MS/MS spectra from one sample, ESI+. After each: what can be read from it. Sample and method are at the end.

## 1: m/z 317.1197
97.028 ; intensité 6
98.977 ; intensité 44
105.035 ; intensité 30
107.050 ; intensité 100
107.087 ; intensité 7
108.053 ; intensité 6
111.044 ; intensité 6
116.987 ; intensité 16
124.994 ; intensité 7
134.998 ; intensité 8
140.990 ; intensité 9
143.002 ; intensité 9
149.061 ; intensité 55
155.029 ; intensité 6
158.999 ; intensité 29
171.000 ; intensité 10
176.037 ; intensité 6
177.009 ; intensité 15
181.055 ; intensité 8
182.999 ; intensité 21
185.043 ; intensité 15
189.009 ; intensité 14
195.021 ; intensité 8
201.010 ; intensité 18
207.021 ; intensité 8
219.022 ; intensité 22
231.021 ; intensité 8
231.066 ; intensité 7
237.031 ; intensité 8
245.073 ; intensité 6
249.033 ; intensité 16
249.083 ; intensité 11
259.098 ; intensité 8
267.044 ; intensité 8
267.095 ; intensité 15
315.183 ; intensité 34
Ion C15H22ClO5+, likely [M+H]+ of C15H21ClO5; structure open. This scan alone may not settle the call. (p = 0.74). Elutes at 4.1 min.
Chance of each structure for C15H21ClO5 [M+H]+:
2-[2-[2-(2-chloroethoxy)ethoxy]ethoxy]ethyl benzoate, O=C(OCCOCCOCCOCCCl)c1ccccc1 (in silico), p=0.10
other, p=0.90
Peak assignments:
245.073 C15H14ClO+ loss of H8O4
237.031 C12H10ClO3+ loss of C3H12O2
219.022 C12H8ClO2+ loss of C3H14O3
201.010 C12H6ClO+
149.061 C9H9O2+
134.998 C8H4Cl+
111.044 C6H7O2+
107.087 C8H11+
107.050 C7H7O+
105.035 C7H5O+
97.028 C5H5O2+

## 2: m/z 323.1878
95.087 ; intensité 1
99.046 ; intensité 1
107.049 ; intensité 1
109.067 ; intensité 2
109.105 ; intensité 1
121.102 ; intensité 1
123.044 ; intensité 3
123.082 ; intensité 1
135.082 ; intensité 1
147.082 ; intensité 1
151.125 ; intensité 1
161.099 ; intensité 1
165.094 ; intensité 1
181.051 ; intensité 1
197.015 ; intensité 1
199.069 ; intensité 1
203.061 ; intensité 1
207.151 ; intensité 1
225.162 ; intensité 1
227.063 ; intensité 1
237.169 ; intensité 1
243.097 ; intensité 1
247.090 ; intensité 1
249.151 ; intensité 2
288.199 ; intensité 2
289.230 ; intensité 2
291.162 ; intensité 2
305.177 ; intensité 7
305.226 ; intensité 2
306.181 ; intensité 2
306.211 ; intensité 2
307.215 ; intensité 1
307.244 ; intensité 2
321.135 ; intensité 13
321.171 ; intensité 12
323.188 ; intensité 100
Ion formula probably C18H27O5+. This scan alone may not settle the call. Elutes at 4.1 min.

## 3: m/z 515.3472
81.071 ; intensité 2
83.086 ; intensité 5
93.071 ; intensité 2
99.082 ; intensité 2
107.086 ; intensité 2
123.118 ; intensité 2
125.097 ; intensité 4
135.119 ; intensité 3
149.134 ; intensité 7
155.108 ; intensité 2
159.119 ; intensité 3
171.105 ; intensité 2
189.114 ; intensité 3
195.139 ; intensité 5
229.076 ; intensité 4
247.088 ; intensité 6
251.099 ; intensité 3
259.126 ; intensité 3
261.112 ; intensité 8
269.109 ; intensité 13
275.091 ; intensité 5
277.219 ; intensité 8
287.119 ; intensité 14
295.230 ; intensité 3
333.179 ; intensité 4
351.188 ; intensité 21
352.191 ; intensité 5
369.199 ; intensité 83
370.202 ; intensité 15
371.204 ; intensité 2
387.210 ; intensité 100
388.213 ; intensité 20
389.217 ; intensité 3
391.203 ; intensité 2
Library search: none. No formula scored well. By mass alone: 149.134 C11H17+, 83.086 C6H11+. Elutes at 4.7 min.

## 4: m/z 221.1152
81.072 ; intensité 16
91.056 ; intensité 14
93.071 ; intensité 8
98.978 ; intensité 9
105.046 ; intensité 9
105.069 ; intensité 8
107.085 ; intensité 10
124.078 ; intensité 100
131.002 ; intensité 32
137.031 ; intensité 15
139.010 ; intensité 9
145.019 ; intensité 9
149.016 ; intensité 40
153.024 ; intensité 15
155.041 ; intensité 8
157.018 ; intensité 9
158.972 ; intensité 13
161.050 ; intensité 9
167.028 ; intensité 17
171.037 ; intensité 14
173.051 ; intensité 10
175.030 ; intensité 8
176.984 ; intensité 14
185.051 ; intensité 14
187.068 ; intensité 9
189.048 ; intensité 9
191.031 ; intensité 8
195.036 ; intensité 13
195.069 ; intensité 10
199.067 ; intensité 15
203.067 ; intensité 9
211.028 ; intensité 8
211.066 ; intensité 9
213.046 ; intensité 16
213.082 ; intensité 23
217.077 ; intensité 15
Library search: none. No formula scored well. By mass alone: 93.071 C7H9+, 81.072 C6H9+. Elutes at 4.3 min.

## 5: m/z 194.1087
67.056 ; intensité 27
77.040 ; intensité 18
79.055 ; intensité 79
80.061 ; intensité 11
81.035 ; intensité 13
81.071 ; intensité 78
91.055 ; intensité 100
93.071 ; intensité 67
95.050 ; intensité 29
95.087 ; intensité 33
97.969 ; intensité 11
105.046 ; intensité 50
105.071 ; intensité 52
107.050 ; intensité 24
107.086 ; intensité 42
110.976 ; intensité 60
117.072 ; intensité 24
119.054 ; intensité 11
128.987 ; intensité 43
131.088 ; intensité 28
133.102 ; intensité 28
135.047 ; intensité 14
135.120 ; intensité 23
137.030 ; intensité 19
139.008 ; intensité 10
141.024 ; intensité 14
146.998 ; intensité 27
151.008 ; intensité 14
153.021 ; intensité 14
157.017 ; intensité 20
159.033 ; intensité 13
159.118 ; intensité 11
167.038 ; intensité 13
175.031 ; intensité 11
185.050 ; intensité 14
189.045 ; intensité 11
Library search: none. No formula scored well. Elutes at 4.7 min.

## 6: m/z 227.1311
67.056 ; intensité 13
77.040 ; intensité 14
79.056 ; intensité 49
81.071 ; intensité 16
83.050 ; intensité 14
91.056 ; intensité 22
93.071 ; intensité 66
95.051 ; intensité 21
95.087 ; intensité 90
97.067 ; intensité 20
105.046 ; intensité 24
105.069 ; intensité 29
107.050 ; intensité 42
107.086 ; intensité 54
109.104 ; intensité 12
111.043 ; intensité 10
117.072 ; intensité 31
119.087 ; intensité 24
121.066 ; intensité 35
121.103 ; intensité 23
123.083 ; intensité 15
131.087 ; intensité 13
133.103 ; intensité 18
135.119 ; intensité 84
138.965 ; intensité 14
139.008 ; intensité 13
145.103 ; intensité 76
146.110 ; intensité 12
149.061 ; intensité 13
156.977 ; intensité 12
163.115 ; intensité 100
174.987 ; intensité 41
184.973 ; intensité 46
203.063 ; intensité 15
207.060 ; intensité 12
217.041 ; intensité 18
Ion C12H19O4+, likely [M+H]+ of C12H18O4; structure open. This scan alone may not settle the call. (p = 0.85). Elutes at 4.1 min.
Peak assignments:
149.061 C9H9O2+ loss of C3H10O2
145.103 C11H13+ loss of CH6O4
135.119 C10H15+ loss of C2H4O4
133.103 C10H13+ loss of C2H6O4
131.087 C10H11+ loss of C2H8O4
121.103 C9H13+
121.066 C8H9O+
119.087 C9H11+
117.072 C9H9+
111.043 C6H7O2+
107.086 C8H11+
107.050 C7H7O+
105.069 C8H9+
97.067 C6H9O+
95.087 C7H11+
95.051 C6H7O+
93.071 C7H9+
83.050 C5H7O+
81.071 C6H9+
79.056 C6H7+
77.040 C6H5+

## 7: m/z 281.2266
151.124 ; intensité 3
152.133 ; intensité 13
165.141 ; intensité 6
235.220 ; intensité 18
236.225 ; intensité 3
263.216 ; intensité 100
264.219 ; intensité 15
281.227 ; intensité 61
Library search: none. No formula scored well. Neutral losses: H2O to 263.216, CH2O2 to 235.220. By mass alone: 165.141 C10H17N2+. Elutes at 4.1 min.

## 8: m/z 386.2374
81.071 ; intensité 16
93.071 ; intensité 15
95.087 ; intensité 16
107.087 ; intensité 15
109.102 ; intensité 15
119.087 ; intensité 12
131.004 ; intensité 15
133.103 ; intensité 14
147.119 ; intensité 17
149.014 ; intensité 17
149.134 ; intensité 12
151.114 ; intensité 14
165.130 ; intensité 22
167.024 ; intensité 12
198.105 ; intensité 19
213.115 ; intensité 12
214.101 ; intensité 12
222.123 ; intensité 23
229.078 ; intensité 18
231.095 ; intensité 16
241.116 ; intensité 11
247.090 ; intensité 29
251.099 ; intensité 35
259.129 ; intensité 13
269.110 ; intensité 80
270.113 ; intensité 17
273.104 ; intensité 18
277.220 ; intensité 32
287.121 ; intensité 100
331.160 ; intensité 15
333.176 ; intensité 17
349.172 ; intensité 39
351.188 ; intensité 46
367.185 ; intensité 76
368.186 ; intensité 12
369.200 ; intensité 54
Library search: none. No formula scored well. By mass alone: 165.130 C11H17O+, 151.114 C10H15O+, 149.134 C11H17+, 109.102 C8H13+, 107.087 C8H11+, 95.087 C7H11+, 93.071 C7H9+, 81.071 C6H9+. Elutes at 4.4 min.

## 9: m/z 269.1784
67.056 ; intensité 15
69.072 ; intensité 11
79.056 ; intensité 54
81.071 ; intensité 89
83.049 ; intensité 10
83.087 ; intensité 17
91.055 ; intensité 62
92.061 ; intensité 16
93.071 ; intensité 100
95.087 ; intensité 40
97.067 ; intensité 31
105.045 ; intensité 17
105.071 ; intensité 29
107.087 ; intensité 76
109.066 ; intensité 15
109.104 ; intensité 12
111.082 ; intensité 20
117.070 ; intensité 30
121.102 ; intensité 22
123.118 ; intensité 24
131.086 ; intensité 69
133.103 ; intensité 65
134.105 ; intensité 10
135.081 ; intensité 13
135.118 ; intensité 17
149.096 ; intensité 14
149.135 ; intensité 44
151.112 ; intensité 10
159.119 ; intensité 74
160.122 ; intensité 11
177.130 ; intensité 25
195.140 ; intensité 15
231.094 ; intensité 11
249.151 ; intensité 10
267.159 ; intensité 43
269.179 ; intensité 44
Ion formula probably C15H25O4+. This scan alone may not settle the call. (p = 0.69). Elutes at 4.5 min.
Peak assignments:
195.140 C12H19O2+ loss of C3H6O2
177.130 C12H17O+ loss of C3H8O3
159.119 C12H15+
151.112 C10H15O+
149.096 C10H13O+
135.118 C10H15+
135.081 C9H11O+
133.103 C10H13+
131.086 C10H11+
123.118 C9H15+
121.102 C9H13+
117.070 C9H9+
111.082 C7H11O+
109.066 C7H9O+
107.087 C8H11+
105.071 C8H9+
97.067 C6H9O+
95.087 C7H11+
93.071 C7H9+
91.055 C7H7+
83.087 C6H11+
83.049 C5H7O+
81.071 C6H9+
79.056 C6H7+
69.072 C5H9+
67.056 C5H7+

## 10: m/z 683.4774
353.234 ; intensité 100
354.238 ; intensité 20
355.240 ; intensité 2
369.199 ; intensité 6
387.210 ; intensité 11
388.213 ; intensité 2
Ion formula probably C36H68NaO10+. (p = 0.89). Elutes at 4.7 min.

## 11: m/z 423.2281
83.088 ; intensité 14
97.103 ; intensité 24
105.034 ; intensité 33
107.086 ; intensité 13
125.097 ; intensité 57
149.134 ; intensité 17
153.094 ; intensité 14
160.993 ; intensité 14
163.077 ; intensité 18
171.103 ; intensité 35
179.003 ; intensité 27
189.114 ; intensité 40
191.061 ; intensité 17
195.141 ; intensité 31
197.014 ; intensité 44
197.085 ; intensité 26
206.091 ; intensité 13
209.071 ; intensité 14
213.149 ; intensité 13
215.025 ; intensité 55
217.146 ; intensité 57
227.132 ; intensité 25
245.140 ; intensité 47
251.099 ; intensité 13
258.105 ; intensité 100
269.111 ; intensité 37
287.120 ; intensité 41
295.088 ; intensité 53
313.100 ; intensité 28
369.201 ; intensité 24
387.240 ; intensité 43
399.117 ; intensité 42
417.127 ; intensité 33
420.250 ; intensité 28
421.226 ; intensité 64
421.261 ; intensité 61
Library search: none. No formula scored well. By mass alone: 149.134 C11H17+, 107.086 C8H11+, 97.103 C7H13+, 83.088 C6H11+. Elutes at 4.6 min.

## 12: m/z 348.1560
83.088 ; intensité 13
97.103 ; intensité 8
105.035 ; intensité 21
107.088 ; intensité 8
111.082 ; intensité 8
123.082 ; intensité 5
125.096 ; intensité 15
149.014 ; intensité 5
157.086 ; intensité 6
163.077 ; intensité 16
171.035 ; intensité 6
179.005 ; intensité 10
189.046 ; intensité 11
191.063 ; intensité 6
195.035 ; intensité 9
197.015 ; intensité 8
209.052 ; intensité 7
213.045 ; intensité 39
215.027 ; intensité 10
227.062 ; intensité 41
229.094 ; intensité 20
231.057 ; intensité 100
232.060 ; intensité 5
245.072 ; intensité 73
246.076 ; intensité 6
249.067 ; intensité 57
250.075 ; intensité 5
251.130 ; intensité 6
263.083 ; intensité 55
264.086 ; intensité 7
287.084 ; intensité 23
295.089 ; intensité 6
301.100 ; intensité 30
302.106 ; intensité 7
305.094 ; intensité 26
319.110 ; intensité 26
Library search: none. No formula scored well. By mass alone: 111.082 C7H11O+, 97.103 C7H13+. Elutes at 4.6 min.

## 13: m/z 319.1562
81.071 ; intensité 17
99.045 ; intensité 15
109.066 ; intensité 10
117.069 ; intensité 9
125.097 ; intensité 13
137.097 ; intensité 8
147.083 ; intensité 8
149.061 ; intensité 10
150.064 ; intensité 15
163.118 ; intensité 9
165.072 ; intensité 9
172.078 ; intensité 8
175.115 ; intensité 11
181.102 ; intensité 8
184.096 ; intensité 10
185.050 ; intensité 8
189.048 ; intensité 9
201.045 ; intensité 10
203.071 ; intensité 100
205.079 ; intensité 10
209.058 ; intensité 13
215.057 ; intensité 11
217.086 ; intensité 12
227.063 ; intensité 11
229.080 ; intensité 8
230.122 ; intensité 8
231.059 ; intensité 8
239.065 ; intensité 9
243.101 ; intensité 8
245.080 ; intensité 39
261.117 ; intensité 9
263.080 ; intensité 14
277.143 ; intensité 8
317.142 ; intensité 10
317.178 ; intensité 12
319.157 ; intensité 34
Ion formula probably C18H23O5+. This scan alone may not settle the call. (p = 0.76). Elutes at 4.3 min.
Peak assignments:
319.157 C18H23O5+ (precursor)
277.143 C16H21O4+ loss of C2H2O
245.080 C14H13O4+ loss of C4H10O
243.101 C15H15O3+ loss of C3H8O2
217.086 C13H13O3+
203.071 C12H11O3+
181.102 C14H13+
165.072 C13H9+
149.061 C9H9O2+
137.097 C9H13O+
125.097 C8H13O+
117.069 C9H9+
109.066 C7H9O+
99.045 C5H7O2+
81.071 C6H9+

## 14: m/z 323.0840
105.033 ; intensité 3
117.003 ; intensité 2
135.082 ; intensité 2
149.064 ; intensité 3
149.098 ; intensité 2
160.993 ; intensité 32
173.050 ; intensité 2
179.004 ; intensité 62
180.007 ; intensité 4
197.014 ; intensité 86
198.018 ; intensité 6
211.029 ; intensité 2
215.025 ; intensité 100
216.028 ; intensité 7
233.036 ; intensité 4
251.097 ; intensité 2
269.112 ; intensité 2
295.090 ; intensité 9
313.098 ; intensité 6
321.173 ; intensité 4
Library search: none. Formula candidates: C9H15N4O9+ (86% of fragment height). Elutes at 4.6 min.

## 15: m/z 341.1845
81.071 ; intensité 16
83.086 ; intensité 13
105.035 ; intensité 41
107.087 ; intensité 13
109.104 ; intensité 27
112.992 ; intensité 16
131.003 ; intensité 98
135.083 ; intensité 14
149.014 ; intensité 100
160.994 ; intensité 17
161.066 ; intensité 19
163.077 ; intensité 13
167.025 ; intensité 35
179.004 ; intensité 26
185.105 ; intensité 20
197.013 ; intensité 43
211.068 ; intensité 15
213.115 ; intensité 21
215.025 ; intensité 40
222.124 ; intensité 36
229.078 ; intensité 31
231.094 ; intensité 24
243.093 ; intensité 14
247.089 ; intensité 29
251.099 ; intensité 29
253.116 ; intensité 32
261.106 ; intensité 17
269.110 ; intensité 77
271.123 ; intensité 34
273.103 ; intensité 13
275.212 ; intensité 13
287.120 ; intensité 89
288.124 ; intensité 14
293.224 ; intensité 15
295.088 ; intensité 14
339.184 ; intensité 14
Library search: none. No formula scored well. By mass alone: 107.087 C8H11+, 83.086 C6H11+, 81.071 C6H9+. Elutes at 4.5 min.

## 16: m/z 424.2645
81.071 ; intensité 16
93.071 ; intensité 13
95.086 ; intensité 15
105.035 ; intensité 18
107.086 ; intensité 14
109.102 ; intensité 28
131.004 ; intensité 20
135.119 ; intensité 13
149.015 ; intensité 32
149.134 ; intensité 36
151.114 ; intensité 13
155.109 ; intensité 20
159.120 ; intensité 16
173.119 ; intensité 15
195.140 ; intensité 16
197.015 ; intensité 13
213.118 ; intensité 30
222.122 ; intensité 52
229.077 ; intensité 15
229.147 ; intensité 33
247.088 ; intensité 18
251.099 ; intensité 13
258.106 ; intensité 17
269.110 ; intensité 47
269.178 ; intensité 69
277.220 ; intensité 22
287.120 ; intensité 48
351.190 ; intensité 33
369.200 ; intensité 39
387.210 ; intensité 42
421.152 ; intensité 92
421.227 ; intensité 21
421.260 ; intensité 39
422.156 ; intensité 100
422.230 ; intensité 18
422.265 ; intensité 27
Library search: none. No formula scored well. By mass alone: 151.114 C10H15O+, 149.134 C11H17+, 135.119 C10H15+, 109.102 C8H13+, 107.086 C8H11+, 93.071 C7H9+, 81.071 C6H9+. Elutes at 4.5 min.

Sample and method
Species: Homo sapiens
MS platform: impact
Extract: methanol-water (1:1)
Material: feces
Method: C18 reverse phase, positive ESI, Bruker Maxis Impact
Clinical group: healthy
Dataset: SEED Grants - - Fecal
MassIVE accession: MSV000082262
